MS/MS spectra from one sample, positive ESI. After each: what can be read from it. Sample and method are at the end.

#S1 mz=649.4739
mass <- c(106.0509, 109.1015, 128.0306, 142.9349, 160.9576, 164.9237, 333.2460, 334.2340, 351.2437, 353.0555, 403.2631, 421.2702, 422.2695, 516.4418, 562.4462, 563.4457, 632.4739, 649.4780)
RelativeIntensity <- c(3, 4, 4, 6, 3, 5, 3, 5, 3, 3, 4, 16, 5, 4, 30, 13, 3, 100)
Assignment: The ion is C35H66N2NaO7+. A better scan would help confirm this. tR 9.7 min.

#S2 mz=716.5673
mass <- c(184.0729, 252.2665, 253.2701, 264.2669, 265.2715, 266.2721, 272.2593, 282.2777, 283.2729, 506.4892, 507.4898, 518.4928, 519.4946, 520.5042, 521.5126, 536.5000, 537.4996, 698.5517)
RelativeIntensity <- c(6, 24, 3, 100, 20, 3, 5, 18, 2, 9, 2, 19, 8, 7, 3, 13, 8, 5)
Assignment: Probably HexCer 34:1;O3, C40H77NO9, as [M+H]+. tR 9.5 min.

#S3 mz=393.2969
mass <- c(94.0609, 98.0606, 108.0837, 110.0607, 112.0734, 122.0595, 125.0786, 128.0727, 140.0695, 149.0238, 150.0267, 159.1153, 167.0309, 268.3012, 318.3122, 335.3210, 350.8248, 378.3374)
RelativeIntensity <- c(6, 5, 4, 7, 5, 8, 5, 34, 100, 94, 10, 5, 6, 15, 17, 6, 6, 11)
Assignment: Ion formula probably C22H42NaO4+. A better scan would help confirm this. Some main peaks are unassigned, so the spectrum may be mixed. tR 9.0 min.

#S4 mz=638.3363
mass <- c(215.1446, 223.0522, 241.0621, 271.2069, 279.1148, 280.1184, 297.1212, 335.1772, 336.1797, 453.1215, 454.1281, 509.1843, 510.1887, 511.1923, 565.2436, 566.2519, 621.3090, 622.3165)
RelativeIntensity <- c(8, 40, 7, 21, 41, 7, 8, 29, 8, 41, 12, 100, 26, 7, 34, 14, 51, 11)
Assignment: [M+NH4]+ of C33H50O7P2; best candidate, uncertain: CC(C)(C)c1ccc(OP2OCC3(CO2)COP(=O)(Oc2ccc(C(C)(C)C)cc2C(C)(C)C)OC3)c(C(C)(C)C)c1. tR 9.1 min.
Chance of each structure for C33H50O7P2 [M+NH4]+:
CC(C)(C)c1ccc(OP2OCC3(CO2)COP(=O)(Oc2ccc(C(C)(C)C)cc2C(C)(C)C)OC3)c(C(C)(C)C)c1 0.52
something else 0.48

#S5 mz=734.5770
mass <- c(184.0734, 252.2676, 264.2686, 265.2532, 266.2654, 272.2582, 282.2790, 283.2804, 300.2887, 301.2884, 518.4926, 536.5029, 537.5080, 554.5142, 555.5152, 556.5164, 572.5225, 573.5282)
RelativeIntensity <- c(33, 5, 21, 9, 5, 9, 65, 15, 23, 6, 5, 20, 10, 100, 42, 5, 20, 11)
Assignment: Mass differences fit C6H10O5 to 572.5225, C6H12O6 to 554.5142. tR 9.2 min.

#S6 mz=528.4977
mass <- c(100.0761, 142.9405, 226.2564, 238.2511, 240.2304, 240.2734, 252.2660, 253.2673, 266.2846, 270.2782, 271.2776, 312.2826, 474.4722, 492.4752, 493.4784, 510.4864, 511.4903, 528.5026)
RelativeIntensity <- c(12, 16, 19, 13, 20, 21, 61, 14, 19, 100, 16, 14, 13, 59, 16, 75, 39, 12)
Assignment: C32H66NO4+; most likely C32H65NO4 as [M+H]+. No structure assigned. A better scan would help confirm this. tR 9.6 min.

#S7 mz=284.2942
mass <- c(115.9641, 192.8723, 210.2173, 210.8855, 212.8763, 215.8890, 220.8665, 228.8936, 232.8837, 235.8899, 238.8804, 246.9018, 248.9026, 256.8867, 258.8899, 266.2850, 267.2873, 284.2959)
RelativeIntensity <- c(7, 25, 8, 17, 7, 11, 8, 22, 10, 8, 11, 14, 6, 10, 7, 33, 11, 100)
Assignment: No confident match or formula. tR 9.2 min.

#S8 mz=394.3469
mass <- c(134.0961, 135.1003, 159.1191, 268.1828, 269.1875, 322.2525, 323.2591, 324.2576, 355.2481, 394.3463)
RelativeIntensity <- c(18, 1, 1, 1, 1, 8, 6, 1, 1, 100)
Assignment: [M+H]+ of C28H43N, probably DODPA, CC(C)(C)CC(C)(C)c1ccc(Nc2ccc(C(C)(C)CC(C)(C)C)cc2)cc1. Class: Benzene and substituted derivatives. tR 9.7 min.
Chance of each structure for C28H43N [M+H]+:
DODPA, CC(C)(C)CC(C)(C)c1ccc(Nc2ccc(C(C)(C)CC(C)(C)C)cc2)cc1 0.71
CCCCCC(C)(C)c1ccc(Nc2ccc(C(C)(C)CCCCC)cc2)cc1 0.12
CCC(C)(C)C(C)(C)c1ccc(Nc2ccc(C(C)(C)C(C)(C)CC)cc2)cc1 0.04
something else 0.13

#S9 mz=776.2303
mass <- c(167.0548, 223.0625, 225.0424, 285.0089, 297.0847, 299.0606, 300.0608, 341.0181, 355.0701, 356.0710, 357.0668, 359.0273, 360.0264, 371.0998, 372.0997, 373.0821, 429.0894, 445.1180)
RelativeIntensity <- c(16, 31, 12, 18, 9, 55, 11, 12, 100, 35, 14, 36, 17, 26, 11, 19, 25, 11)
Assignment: Likely siloxane background ion. tR 9.7 min.

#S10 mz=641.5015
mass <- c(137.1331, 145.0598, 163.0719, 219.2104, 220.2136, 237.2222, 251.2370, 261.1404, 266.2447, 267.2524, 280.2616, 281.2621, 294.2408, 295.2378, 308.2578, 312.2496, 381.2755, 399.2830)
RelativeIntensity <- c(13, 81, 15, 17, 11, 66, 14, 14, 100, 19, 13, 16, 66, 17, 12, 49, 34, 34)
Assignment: Low-mass fragments fit 145.0598 C5H9N2O3+. tR 9.8 min.

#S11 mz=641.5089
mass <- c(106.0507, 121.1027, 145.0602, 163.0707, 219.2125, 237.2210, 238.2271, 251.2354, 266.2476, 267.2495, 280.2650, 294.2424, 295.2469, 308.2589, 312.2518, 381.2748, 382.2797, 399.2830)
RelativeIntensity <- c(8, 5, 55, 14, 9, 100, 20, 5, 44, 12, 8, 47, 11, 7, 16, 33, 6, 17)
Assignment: C36H69N2O7+; most likely C36H68N2O7 as [M+H]+. No structure assigned. Class: Carboxylic acids and derivatives. tR 9.8 min.
Chance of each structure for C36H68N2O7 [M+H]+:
Topostin D (D640), CCCCCCCCCCCCCC(CC(=O)NCC(=O)NC(CO)C(=O)O)OC(=O)CCCCCCCCCCCC(C)C 0.21
CC(C)CCCCCCCCCCCC(=O)OC(CCCCCCCCCCC(C)C)CC(=O)NCC(=O)NC(CO)C(=O)O 0.20
NAGlySer 15:0/16:0, CCCCCCCCCCCCCCC(=O)OC(CCCCCCCC)CCCCCCC(=O)NCC(=O)NC(CO)C(=O)O 0.13
something else 0.46

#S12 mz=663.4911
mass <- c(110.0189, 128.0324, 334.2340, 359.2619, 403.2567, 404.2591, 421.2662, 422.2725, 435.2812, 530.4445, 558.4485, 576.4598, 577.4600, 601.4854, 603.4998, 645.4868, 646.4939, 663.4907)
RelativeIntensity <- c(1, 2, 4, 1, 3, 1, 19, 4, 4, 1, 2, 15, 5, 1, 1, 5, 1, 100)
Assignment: Tentatively Topostin D (D640), CCCCCCCCCCCCCC(CC(=O)NCC(=O)NC(CO)C(=O)O)OC(=O)CCCCCCCCCCCC(C)C or a related isomer (C36H68N2O7, [M+Na]+). Class: Carboxylic acids and derivatives. tR 9.8 min.
Chance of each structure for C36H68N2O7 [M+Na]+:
CC(C)CCCCCCCCCCCC(=O)OC(CCCCCCCCCCC(C)C)CC(=O)NCC(=O)NC(CO)C(=O)O 0.30
Topostin D (D640), CCCCCCCCCCCCCC(CC(=O)NCC(=O)NC(CO)C(=O)O)OC(=O)CCCCCCCCCCCC(C)C 0.11
NAGlySer 15:0/16:0, CCCCCCCCCCCCCCC(=O)OC(CCCCCCCC)CCCCCCC(=O)NCC(=O)NC(CO)C(=O)O 0.04
CC(C)CCCCCCCCCCCC(CC(=O)NCC(=O)NC(CO)C(=O)O)OC(=O)CCCCCCCCCCC(C)C (in silico) 0.03
something else 0.52

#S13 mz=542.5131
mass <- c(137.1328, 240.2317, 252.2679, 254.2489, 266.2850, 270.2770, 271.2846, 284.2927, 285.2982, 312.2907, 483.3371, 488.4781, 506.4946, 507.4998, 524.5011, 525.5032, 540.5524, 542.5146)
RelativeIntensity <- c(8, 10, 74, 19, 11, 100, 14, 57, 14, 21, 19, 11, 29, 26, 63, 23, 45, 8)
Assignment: The ion is C33H68NO4+. A better scan would help confirm this. tR 9.8 min.

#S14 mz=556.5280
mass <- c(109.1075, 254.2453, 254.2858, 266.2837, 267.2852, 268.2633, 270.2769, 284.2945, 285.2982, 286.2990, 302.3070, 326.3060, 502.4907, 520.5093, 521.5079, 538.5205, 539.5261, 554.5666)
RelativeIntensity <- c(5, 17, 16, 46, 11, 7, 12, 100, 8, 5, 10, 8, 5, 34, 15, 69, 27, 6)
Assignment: Probably Cer 34:0;O3, C34H69NO4, as [M+H]+. tR 10.1 min.

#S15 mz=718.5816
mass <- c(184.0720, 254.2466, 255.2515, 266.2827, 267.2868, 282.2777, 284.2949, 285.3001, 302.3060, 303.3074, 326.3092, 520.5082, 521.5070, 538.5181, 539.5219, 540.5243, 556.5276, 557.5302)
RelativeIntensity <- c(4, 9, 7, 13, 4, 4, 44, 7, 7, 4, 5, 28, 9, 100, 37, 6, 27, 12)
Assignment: Probably HexCer 34:0;O3, C40H79NO9, as [M+H]+. tR 9.4 min.

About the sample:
Source: Mus musculus
Acquired on: impact
Study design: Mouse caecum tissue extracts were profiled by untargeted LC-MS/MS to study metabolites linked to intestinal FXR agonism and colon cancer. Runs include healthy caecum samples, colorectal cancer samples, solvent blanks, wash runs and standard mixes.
Material: caecum tissue
Method: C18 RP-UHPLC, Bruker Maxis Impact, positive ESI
Health: healthy
Extract: methanol-water (1:1)
Data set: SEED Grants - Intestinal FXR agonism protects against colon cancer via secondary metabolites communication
